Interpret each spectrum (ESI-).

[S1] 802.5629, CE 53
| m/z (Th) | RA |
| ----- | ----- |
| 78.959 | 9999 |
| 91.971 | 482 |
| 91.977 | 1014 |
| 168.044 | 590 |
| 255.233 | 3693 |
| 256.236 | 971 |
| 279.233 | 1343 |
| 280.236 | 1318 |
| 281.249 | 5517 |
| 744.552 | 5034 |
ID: Ion C43H81NO10P-, likely [M+HCOO]- of C42H80NO8P; structure open. Estimated probability 0.89. tR 8.4 min.
Peak formulas, by exact mass: m/z 281.249 C18H33O2- | m/z 255.233 C16H31O2- | m/z 168.044 C4H11NO4P- | m/z 78.959 O3P-

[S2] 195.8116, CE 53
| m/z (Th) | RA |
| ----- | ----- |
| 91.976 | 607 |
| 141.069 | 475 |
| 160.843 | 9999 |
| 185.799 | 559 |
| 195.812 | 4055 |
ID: Likely inorganic or metal-containing ion. Estimated probability 0.65. tR 8.2 min.

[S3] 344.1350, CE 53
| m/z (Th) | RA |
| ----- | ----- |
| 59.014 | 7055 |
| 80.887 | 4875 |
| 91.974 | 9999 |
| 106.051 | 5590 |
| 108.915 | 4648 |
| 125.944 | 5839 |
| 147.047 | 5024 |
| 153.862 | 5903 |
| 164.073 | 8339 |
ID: Best ion formula, uncertain: C15H22NO8-. This scan alone may not settle the call. tR 8.4 min.

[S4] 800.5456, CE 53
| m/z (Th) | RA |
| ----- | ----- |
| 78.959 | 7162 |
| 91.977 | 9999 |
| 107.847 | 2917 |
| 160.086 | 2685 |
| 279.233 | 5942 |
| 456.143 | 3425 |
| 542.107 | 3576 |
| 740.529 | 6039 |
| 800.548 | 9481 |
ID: Best ion formula, uncertain: C43H79NO10P-. This scan alone may not settle the call. tR 8.4 min.

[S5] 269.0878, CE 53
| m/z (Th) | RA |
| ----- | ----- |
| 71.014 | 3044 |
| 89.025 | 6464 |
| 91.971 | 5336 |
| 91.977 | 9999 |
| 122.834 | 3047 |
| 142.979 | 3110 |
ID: Best ion formula, uncertain: C9H17O9-. This scan alone may not settle the call. Some main peaks are unassigned, so the spectrum may be mixed. tR 8.5 min.

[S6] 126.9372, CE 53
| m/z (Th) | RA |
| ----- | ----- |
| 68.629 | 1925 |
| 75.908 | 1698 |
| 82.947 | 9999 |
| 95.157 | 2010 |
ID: Likely inorganic or metal-containing ion. Estimated probability 0.80. tR 8.6 min.

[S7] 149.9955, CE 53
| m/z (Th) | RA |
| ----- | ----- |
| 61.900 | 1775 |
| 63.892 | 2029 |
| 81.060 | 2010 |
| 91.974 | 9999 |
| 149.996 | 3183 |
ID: Likely inorganic or metal-containing ion. Estimated probability 0.65. tR 8.3 min.

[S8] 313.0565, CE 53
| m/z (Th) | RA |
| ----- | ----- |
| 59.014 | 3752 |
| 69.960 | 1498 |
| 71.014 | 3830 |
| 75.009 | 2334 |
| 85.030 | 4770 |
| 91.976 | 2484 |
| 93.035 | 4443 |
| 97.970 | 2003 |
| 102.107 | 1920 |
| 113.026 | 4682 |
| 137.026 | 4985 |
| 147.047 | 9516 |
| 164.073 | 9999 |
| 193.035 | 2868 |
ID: Best ion formula, uncertain: C13H13O9-. Estimated probability 0.69. The spectrum may be mixed. tR 8.4 min.
Possible structures for C13H14O9 [M-H]- (probability): O=C(OC1OC(C(=O)O)C(O)C(O)C1O)c1ccc(O)cc1: 0.18 | 1-Salicylate glucuronide, O=C(O)c1ccccc1OC1OC(C(=O)O)C(O)C(O)C1O: 0.08 | Salicylacyl glucuronide, O=C(OC1OC(C(=O)O)C(O)C(O)C1O)c1ccccc1O: 0.04 | O=C(O)c1ccc(OC2OC(C(=O)O)C(O)C(O)C2O)cc1: 0.04 | none of these: 0.66
Peak formulas, by exact mass: m/z 193.035 C6H9O7- (loss of C7H4O2) | m/z 137.026 C7H5O3- (loss of C6H8O6) | m/z 113.026 C5H5O3- | m/z 93.035 C6H5O- | m/z 85.030 C4H5O2- | m/z 75.009 C2H3O3- | m/z 71.014 C3H3O2- | m/z 59.014 C2H3O2-

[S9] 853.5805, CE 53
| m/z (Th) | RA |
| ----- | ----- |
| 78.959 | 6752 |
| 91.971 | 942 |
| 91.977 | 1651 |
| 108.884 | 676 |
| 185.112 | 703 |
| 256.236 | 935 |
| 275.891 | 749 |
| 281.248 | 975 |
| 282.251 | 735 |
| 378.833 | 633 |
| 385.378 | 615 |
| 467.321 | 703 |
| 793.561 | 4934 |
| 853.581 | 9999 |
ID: Best ion formula, uncertain: C47H83NO10P-. The selected precursor is its M+1 isotope peak. tR 8.3 min.

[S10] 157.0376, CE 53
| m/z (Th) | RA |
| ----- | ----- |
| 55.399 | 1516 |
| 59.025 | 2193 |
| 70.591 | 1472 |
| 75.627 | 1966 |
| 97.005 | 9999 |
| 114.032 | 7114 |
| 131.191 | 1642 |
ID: Ion formula C4H5N4O3-; adduct and structure open. Estimated probability 0.91. tR 8.6 min.
Peak formulas, by exact mass: m/z 114.032 C3H4N3O2- (loss of HNCO) | m/z 97.005 C3HN2O2- (loss of CH4N2O)

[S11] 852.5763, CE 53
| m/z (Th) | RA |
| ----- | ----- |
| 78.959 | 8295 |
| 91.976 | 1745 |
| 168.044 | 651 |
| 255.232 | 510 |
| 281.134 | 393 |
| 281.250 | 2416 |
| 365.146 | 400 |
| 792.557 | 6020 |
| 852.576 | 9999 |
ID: Likely the lipid PC 38:5 (C46H82NO8P, [M+HCOO]-). Estimated probability 0.81. tR 8.2 min.
Peak formulas, by exact mass: m/z 852.576 C47H83NO10P- precursor | m/z 792.557 C45H79NO8P- (loss of C2H4O2) | m/z 281.250 C18H33O2- | m/z 281.134 C22H17- | m/z 168.044 C4H11NO4P- | m/z 78.959 O3P-

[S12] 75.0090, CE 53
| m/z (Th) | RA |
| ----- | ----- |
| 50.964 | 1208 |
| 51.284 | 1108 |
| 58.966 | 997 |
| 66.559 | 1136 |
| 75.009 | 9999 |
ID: Ion formula C2H3O3-; adduct and structure open. This scan alone may not settle the call. tR 8.6 min.

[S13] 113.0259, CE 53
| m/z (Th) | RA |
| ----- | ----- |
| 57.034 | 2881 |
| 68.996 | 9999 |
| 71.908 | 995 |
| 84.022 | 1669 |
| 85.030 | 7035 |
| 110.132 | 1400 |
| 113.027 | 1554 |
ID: Unknown. The spectrum may be mixed. tR 8.5 min.

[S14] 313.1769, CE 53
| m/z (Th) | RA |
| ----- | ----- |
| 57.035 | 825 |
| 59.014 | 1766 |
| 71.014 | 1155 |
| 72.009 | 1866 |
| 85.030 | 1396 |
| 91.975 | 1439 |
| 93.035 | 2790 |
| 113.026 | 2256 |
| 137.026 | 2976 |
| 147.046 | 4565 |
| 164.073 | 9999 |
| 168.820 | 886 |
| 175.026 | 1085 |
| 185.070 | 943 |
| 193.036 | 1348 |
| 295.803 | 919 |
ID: Unassigned. tR 8.4 min.

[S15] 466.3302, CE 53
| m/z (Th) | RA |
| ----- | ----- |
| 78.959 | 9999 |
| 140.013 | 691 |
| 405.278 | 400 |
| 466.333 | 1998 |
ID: Tentatively the lipid LPE O-18:0 (C23H50NO6P, [M-H]-). Estimated probability 0.66. tR 8.2 min.
Peak formulas, by exact mass: m/z 466.333 C23H49NO6P- precursor | m/z 405.278 C21H42O5P- (loss of C2H7NO) | m/z 140.013 C2H7NO4P- | m/z 78.959 O3P-

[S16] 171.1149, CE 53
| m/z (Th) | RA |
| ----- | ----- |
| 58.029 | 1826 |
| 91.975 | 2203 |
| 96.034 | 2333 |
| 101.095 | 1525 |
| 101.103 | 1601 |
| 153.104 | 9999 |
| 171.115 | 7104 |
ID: Precursor loses H2O to 153.104. tR 8.2 min.

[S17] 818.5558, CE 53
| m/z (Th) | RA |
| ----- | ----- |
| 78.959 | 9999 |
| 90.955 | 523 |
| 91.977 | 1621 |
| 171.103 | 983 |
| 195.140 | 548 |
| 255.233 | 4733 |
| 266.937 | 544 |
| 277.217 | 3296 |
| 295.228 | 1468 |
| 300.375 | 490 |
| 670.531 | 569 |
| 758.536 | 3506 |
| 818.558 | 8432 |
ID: Tentatively the lipid PC 34:2;O (C42H80NO9P, [M+HCOO]-). Estimated probability 0.68. tR 8.5 min.
Peak formulas, by exact mass: m/z 818.558 C43H81NO11P- precursor | m/z 758.536 C41H77NO9P- (loss of C2H4O2) | m/z 295.228 C18H31O3- | m/z 255.233 C16H31O2- | m/z 195.140 C12H19O2- | m/z 171.103 C9H15O3- | m/z 78.959 O3P-

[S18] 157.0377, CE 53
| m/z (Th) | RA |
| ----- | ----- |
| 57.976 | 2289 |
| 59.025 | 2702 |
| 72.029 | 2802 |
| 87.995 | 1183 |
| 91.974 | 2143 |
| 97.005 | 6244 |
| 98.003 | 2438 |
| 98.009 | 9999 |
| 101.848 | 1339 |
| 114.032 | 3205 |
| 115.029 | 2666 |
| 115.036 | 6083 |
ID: Ion C4H5N4O3-, likely [M-H]- of C4H6N4O3; structure open. Some main peaks are unassigned, so the spectrum may be mixed. tR 8.6 min.

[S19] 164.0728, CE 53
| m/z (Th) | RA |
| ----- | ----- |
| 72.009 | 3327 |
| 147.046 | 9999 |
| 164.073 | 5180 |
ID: Ion C9H10NO2-, likely [M-H]- of C9H11NO2; structure open. Estimated probability 0.75. tR 8.4 min.
Possible structures for C9H11NO2 [M-H]- (probability): Phenylalanine, NC(Cc1ccccc1)C(=O)O: 0.14 | none of these: 0.86
Peak formulas, by exact mass: m/z 164.073 C9H10NO2- precursor | m/z 147.046 C9H7O2- (loss of NH3) | m/z 72.009 C2H2NO2- (loss of C7H8)

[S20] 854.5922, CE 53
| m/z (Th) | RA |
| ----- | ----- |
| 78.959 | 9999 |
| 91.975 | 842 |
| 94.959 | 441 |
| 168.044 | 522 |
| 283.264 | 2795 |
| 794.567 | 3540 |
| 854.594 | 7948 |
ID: Best ion formula, uncertain: C47H85NO10P-. Estimated probability 0.77. tR 8.2 min.
Peak formulas, by exact mass: m/z 854.594 C47H85NO10P- precursor | m/z 283.264 C18H35O2- | m/z 168.044 C4H11NO4P- | m/z 78.959 O3P-

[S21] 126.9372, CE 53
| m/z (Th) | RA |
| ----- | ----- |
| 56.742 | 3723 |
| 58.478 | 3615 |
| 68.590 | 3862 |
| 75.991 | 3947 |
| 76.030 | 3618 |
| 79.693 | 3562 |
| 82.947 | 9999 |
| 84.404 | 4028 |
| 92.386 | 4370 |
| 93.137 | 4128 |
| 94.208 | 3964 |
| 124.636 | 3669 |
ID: Likely inorganic or metal-containing ion. This scan alone may not settle the call. Estimated probability 0.78. tR 8.1 min.

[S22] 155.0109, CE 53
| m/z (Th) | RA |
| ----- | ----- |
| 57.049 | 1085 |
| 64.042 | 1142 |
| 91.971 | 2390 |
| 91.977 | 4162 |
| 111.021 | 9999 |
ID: Best ion formula, uncertain: C3H8O5P-. Estimated probability 0.51. tR 8.4 min.
Possible structures for CH5O3P [M+CH3COO]- (probability): Methylphosphonic acid, CP(=O)(O)O: 0.26 | none of these: 0.74
Peak formulas, by exact mass: m/z 111.021 C2H8O3P- (loss of CO2)

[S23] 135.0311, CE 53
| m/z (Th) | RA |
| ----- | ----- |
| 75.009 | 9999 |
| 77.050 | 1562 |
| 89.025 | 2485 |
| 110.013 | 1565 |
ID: Best ion formula, uncertain: C5H3N4O-. Some main peaks are unassigned, so the spectrum may be mixed. tR 8.3 min.

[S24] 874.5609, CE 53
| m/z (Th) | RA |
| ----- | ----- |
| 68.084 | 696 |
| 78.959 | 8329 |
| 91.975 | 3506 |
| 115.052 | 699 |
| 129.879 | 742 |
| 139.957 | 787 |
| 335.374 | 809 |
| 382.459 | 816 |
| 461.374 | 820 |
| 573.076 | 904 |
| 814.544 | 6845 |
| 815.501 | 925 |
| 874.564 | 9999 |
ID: Precursor loses C2H4O2 to 814.544. tR 8.2 min.

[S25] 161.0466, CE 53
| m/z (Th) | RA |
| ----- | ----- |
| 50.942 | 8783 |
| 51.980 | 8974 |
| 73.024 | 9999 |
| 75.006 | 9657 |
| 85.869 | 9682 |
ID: Best ion formula, uncertain: C7H5N4O-. This ion alone may not settle the call. Some main peaks are unassigned, so the spectrum may be mixed. tR 8.5 min.

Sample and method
Source: Rattus norvegicus
Acquired on: Thermo Q Exactive Orbitrap
Time: 3 weeks treatment
Material: serum
Treatment: vehicle (saline)
Health: control (group housed)
Sample: chromatography: HILIC; SeQuant ZIC-HILIC (150 x 2.1mm,5um); group: Control
Title: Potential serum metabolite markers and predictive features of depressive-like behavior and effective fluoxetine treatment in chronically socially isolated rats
